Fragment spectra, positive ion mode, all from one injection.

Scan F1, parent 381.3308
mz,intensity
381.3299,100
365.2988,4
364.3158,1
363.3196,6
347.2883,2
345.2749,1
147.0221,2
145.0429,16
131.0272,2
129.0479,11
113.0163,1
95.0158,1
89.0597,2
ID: Losses from the precursor: H2O to 363.3196. By mass alone: 89.0597 C4H9O2+. tR 5.9 min.

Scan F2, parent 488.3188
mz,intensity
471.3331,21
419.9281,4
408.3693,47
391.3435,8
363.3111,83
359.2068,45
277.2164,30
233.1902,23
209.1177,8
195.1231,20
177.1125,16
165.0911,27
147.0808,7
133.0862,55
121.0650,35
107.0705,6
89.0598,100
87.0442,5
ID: By mass alone: 133.0862 C6H13O3+, 121.0650 C8H9O+, 107.0705 C4H11O3+, 89.0598 C4H9O2+, 87.0442 C4H7O2+. tR 6.0 min.

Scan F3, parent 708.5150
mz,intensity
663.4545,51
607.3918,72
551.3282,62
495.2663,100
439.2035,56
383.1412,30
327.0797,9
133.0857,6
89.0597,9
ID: By mass alone: 133.0857 C6H13O3+, 89.0597 C4H9O2+. tR 7.0 min.

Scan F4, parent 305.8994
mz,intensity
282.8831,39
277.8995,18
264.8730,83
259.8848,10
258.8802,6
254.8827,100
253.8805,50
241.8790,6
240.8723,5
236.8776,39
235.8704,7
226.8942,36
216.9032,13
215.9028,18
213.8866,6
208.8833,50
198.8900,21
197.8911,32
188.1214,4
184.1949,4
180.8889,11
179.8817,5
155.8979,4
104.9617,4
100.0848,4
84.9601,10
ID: Likely inorganic or metal-containing ion. Confidence 0.80. tR 8.1 min.

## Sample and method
MS platform: Q Exactive
Study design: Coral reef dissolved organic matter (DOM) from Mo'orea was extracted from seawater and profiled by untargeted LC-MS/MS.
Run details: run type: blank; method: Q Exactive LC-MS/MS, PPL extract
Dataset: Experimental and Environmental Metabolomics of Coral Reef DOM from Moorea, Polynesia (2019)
